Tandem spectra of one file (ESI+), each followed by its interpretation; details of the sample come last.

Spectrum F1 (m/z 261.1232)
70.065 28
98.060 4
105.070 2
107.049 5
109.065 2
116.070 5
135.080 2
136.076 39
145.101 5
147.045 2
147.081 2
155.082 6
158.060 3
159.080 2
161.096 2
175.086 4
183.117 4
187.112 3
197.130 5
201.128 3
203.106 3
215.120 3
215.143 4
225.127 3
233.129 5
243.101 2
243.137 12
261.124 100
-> [M+H]+ of C14H16N2O3; probably cyclo(tyrosyl-prolyl), O=C1NC(Cc2ccc(O)cc2)C(=O)N2CCCC12 or a near isomer. Class: Carboxylic acids and derivatives. (p = 0.79). tR 525 s.
Possible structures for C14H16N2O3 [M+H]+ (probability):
  cyclo(tyrosyl-prolyl), O=C1NC(Cc2ccc(O)cc2)C(=O)N2CCCC12: 0.79
  O=C1NC2CCCN(C2=O)C1Cc1ccc(O)cc1: 0.04
  not listed: 0.17
Annotated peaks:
  70.065 = C4H8N+
  98.060 = C5H8NO+
  105.070 = C8H9+
  107.049 = C7H7O+
  109.065 = C7H9O+
  116.070 = C5H10NO2+
  135.080 = C9H11O+
  136.076 = C8H10NO+
  145.101 = C11H13+
  147.045 = C9H7O2+
  147.081 = C10H11O+
  155.082 = C7H11N2O2+
  158.060 = C10H8NO+
  159.080 = C11H11O+
  161.096 = C11H13O+
  175.086 = C10H11N2O+
  187.112 = C13H15O+
  203.106 = C13H15O2+
  233.129 = C13H17N2O2+
  261.124 = precursor

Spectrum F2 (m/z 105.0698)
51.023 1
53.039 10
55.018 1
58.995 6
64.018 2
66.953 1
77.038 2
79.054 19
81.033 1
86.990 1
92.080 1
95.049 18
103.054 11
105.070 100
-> Composition C8H9+; not identified further. tR 527 s.

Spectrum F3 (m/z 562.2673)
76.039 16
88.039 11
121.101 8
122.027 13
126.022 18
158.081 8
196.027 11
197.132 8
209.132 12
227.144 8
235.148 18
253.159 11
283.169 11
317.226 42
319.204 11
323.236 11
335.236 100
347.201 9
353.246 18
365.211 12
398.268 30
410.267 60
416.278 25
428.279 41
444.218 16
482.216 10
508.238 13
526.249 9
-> Ion C26H44NO10S+, likely [M+H]+ of C26H43NO10S; structure open. Class: Steroids and steroid derivatives. (p = 0.78). tR 528 s.
Annotated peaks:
  76.039 = C2H6NO2+
  88.039 = C3H6NO2+
  121.101 = C9H13+
  122.027 = C3H8NO2S+
  126.022 = C2H8NO3S+
  158.081 = C7H12NO3+
  196.027 = C5H10NO5S+
  197.132 = C15H17+
  209.132 = C16H17+
  235.148 = C18H19+
  253.159 = C18H21O+
  283.169 = C19H23O2+
  317.226 = C24H29+
  335.236 = C24H31O+
  347.201 = C24H27O2+
  365.211 = C24H29O3+
  398.268 = C25H36NO3+
  410.267 = C23H38O6+•
  416.278 = C25H38NO4+
  444.218 = C22H36O7S+•
  508.238 = C26H38NO7S+

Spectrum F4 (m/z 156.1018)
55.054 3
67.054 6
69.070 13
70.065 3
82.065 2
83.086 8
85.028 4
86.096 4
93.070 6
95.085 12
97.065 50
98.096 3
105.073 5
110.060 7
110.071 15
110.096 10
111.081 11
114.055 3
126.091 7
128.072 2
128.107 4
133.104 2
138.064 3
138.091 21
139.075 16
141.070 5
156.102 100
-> [M+H]+ of C8H13NO2; best candidate, uncertain: Bemegride, CCC1(C)CC(=O)NC(=O)C1. (p = 0.57). tR 529 s.
Possible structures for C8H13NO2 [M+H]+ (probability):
  Bemegride, CCC1(C)CC(=O)NC(=O)C1: 0.57
  4-propan-2-ylpiperidine-2,6-dione, CC(C)C1CC(=O)NC(=O)C1: 0.07
  3-ethyl-4-methylpiperidine-2,6-dione, CCC1C(=O)NC(=O)CC1C: 0.04
  4,4-dimethylazepane-2,7-dione, CC1(C)CCC(=O)NC(=O)C1: 0.03
  not listed: 0.29
Annotated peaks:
  55.054 = C4H7+
  67.054 = C5H7+
  69.070 = C5H9+
  70.065 = C4H8N+
  82.065 = C5H8N+
  83.086 = C6H11+
  85.028 = C4H5O2+
  86.096 = C5H12N+
  93.070 = C7H9+
  95.085 = C7H11+
  97.065 = C6H9O+
  98.096 = C6H12N+
  110.060 = C6H8NO+
  110.096 = C7H12N+
  111.081 = C7H11O+
  114.055 = C5H8NO2+
  126.091 = C7H12NO+
  128.072 = C6H10NO2+
  128.107 = C7H14NO+
  138.091 = C8H12NO+
  139.075 = C8H11O2+
  156.102 = precursor

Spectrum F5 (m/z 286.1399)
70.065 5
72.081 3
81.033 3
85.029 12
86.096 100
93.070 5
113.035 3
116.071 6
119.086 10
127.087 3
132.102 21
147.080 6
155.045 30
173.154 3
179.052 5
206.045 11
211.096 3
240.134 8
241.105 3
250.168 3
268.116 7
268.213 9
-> Ion C12H20N3O5+, likely [M+H]+ of C12H19N3O5; structure open. Class: Carboxylic acids and derivatives. A better scan would help confirm this. (p = 0.85). tR 530 s.
Possible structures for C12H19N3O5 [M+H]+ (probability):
  CC(C)CC(NC(=O)CCC1NC(=O)NC1=O)C(=O)O: 0.21
  not listed: 0.79
Annotated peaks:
  70.065 = C4H8N+
  85.029 = C4H5O2+
  86.096 = C5H12N+
  93.070 = C7H9+
  116.071 = C5H10NO2+
  119.086 = C9H11+
  132.102 = C6H14NO2+
  147.080 = C10H11O+
  155.045 = C6H7N2O3+
  240.134 = C11H18N3O3+

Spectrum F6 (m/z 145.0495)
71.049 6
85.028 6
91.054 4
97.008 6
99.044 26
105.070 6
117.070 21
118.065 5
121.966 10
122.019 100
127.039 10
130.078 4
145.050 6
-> Composition C6H9O4+; not identified further. tR 531 s.

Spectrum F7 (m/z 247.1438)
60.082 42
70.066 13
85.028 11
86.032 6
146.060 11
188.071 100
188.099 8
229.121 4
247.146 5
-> Likely Hypaphorine, C[N+](C)(C)C(Cc1c[nH]c2ccccc12)C(=O)O (C14H19N2O2, [M]+). Class: Carboxylic acids and derivatives. (p = 0.86). tR 531 s.
Possible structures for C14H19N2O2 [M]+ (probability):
  Hypaphorine, C[N+](C)(C)C(Cc1c[nH]c2ccccc12)C(=O)O: 0.86
  not listed: 0.14
Annotated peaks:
  60.082 = C3H10N+ protonated trimethylamine
  70.066 = C4H8N+
  85.028 = C4H5O2+
  146.060 = C9H8NO+
  188.071 = C11H10NO2+
  247.146 = precursor

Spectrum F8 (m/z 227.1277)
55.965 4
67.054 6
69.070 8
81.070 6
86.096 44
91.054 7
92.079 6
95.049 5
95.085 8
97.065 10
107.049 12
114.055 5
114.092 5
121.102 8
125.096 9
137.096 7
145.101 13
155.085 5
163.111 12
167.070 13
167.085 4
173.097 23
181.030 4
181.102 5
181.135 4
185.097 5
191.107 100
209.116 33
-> Neutral losses: H2O to 209.116, 2 H2O to 191.107, 3 H2O to 173.097, CH2O2 + H2O to 163.111. By mass alone: 167.070 C9H11O3+, 163.111 C11H15O+, 137.096 C9H13O+, 125.096 C8H13O+, 121.102 C9H13+, 107.049 C7H7O+, 97.065 C6H9O+, 95.085 C7H11+, 91.054 C7H7+, 86.096 C5H12N+, 81.070 C6H9+, 69.070 C5H9+, 67.054 C5H7+. tR 532 s.

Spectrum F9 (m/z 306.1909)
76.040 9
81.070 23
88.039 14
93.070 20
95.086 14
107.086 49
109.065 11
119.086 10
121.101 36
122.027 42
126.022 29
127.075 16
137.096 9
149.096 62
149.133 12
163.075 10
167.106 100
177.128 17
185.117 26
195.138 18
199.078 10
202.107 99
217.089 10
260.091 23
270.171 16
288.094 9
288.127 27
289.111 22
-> Ion C14H28NO6+, likely [M+H]+ of C14H27NO6; structure open. A better scan would help confirm this. (p = 0.88). tR 532 s.
Annotated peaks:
  76.040 = C2H6NO2+
  81.070 = C6H9+
  88.039 = C3H6NO2+
  93.070 = C7H9+
  95.086 = C7H11+
  107.086 = C8H11+
  109.065 = C7H9O+
  119.086 = C9H11+
  121.101 = C9H13+
  127.075 = C7H11O2+
  137.096 = C9H13O+
  149.096 = C10H13O+
  149.133 = C11H17+
  163.075 = C10H11O2+
  167.106 = C10H15O2+
  177.128 = C12H17O+
  185.117 = C10H17O3+
  195.138 = C12H19O2+
  202.107 = C9H16NO4+
  270.171 = C14H24NO4+

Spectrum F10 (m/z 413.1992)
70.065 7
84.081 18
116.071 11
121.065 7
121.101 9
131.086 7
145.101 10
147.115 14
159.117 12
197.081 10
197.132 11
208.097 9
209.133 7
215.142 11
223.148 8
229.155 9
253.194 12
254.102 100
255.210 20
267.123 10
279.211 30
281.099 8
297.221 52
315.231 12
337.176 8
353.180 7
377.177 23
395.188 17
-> Neutral losses: H2O to 395.188. By mass alone: 159.117 C12H15+, 145.101 C11H13+, 131.086 C10H11+, 121.101 C9H13+, 121.065 C8H9O+, 116.071 C5H10NO2+, 84.081 C5H10N+, 70.065 C4H8N+. tR 534 s.

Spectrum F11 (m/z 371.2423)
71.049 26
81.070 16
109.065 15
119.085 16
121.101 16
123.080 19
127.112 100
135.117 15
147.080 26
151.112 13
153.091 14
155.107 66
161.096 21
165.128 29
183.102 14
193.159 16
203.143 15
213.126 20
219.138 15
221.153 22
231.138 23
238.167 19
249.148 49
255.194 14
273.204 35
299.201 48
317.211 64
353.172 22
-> Neutral losses: 3 H2O to 317.211. By mass alone: 165.128 C11H17O+, 155.107 C9H15O2+, 151.112 C10H15O+, 135.117 C10H15+, 127.112 C8H15O+, 123.080 C8H11O+, 121.101 C9H13+, 119.085 C9H11+, 109.065 C7H9O+, 81.070 C6H9+, 71.049 C4H7O+. tR 534 s.

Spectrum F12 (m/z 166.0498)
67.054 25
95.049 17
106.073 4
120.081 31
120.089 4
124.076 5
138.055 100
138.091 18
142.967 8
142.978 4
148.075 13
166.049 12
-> Composition C8H8NO3+; not identified further. A better scan would help confirm this. (p = 0.97). tR 535 s.
Annotated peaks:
  67.054 = C5H7+
  95.049 = C6H7O+
  138.055 = C7H8NO2+
  166.049 = precursor

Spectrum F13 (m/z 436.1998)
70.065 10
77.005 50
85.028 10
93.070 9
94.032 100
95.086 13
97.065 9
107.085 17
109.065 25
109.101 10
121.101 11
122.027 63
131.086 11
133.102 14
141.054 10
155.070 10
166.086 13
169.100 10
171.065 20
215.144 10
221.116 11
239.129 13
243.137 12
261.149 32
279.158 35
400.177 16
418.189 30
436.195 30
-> Ion formula probably C19H34NO8S+. (p = 0.63). tR 536 s.
Annotated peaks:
  70.065 = C4H8N+
  77.005 = C2H5OS+
  85.028 = C4H5O2+
  93.070 = C7H9+
  94.032 = C2H8NOS+
  95.086 = C7H11+
  97.065 = C6H9O+
  107.085 = C8H11+
  109.065 = C7H9O+
  109.101 = C8H13+
  121.101 = C9H13+
  122.027 = C3H8NO2S+
  131.086 = C10H11+
  133.102 = C10H13+
  141.054 = C7H9O3+
  155.070 = C8H11O3+
  166.086 = C9H12NO2+
  171.065 = C8H11O4+
  215.144 = C15H19O+
  221.116 = C13H17O3+
  239.129 = C13H19O4+
  261.149 = C16H21O3+
  418.189 = C19H32NO7S+
  436.195 = precursor

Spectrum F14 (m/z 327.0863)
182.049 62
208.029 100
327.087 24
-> Ion formula probably C11H15N6O4S+. (p = 0.81). tR 536 s.
Possible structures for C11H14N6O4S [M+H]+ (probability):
  CSc1nc(NC(=O)NC(C(=O)O)C(C)O)c2[nH]cnc2n1: 0.22
  not listed: 0.78
Annotated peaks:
  182.049 = C6H8N5S+
  208.029 = C7H6N5OS+
  327.087 = precursor

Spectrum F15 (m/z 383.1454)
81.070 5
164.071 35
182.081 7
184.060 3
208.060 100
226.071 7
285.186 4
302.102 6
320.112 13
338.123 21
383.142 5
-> Ion formula probably C17H23N2O8+. (p = 0.65). tR 537 s.
Annotated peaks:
  81.070 = C6H9+
  164.071 = C9H10NO2+
  182.081 = C9H12NO3+
  208.060 = C10H10NO4+
  226.071 = C10H12NO5+
  302.102 = C16H16NO5+
  320.112 = C16H18NO6+
  338.123 = C16H20NO7+
  383.142 = precursor

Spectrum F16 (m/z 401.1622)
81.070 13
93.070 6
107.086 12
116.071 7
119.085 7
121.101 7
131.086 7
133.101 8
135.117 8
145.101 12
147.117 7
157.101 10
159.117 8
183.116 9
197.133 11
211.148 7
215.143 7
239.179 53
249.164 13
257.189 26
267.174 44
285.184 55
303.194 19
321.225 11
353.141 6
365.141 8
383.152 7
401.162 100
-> Ranked ion formulas (unconfirmed): C22H26ClN2O3+ (score 0.66, explains 86%). The first would be C22H25ClN2O3 as [M+H]+. Assuming C22H26ClN2O3+: peaks explained: 383.152 C22H24ClN2O2+, 365.141 C22H22ClN2O+, 353.141 C21H22ClN2O+, 285.184 C19H25O2+, 267.174 C19H23O+, 257.189 C18H25O+, 249.164 C19H21+, 239.179 C18H23+, 215.143 C15H19O+, 211.148 C16H19+, 197.133 C15H17+, 183.116 C14H15+, 159.117 C12H15+, 157.101 C12H13+, 147.117 C11H15+, 145.101 C11H13+, 135.117 C10H15+, 133.101 C10H13+, 131.086 C10H11+, 121.101 C9H13+, 119.085 C9H11+, 116.071 C5H10NO2+, 107.086 C8H11+, 93.070 C7H9+, 81.070 C6H9+. Neutral losses: H2O to 383.152, 2 H2O to 365.141. tR 538 s.

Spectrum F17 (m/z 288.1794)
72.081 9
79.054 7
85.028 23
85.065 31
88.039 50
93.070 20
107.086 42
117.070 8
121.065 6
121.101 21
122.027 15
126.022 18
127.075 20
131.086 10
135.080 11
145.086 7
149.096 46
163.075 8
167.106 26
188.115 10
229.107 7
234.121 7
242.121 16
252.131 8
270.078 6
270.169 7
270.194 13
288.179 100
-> Ranked ion formulas (unconfirmed): C14H26NO5+ (score 0.59, explains 68%). The first would be C14H25NO5 as [M+H]+. Assuming C14H26NO5+: main product ions: 229.107 C11H17O5+, 167.106 C10H15O2+, 149.096 C10H13O+, 145.086 C7H13O3+, 135.080 C9H11O+, 131.086 C10H11+, 127.075 C7H11O2+, 121.101 C9H13+, 121.065 C8H9O+, 117.070 C9H9+, 107.086 C8H11+, 93.070 C7H9+, 88.039 C3H6NO2+, 85.065 C5H9O+, 85.028 C4H5O2+, 79.054 C6H7+, 72.081 C4H10N+. Neutral losses: H2O to 270.169, C3H9N to 229.107. tR 539 s.

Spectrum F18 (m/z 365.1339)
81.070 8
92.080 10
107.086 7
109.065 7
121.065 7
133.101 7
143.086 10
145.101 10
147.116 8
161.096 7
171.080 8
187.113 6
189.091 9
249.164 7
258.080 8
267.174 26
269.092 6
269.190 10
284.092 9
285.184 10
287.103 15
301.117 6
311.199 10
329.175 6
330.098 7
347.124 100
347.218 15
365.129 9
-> Ion formula probably C17H21N2O7+. (p = 0.59). tR 540 s.
Annotated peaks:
  81.070 = C6H9+
  107.086 = C8H11+
  109.065 = C7H9O+
  121.065 = C8H9O+
  133.101 = C10H13+
  143.086 = C11H11+
  145.101 = C11H13+
  147.116 = C11H15+
  161.096 = C11H13O+
  171.080 = C12H11O+
  187.113 = C13H15O+
  189.091 = C12H13O2+
  269.092 = C15H13N2O3+
  284.092 = C16H14NO4+
  287.103 = C15H15N2O4+
  301.117 = C16H17N2O4+
  330.098 = C17H16NO6+
  347.124 = C17H19N2O6+

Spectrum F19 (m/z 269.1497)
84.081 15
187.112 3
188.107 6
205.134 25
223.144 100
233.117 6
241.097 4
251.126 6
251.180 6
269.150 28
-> Ion C13H21N2O4+, likely [M+H]+ of C13H20N2O4; structure open. Class: Carboxylic acids and derivatives. (p = 0.89). tR 540 s.
Possible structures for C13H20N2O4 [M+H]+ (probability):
  C#CC1CCOC1C(=O)NCCCCC(N)C(=O)O: 0.10
  not listed: 0.90
Annotated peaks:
  84.081 = C5H10N+
  188.107 = C12H14NO+
  205.134 = C12H17N2O+
  223.144 = C12H19N2O2+
  269.150 = precursor

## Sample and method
Organism: Homo sapiens
Preparation in this study: UHPLC-MS/MS on Vanquish with Q-Exactive Orbitrap, positive polarity, data-dependent MS2 with different intensity/exclusion settings (IE0, IE1, IE2); pooled reference materials.
Run details: material: meconium; method: LC-MS/MS positive, data-dependent MS2 setting IE1
Title: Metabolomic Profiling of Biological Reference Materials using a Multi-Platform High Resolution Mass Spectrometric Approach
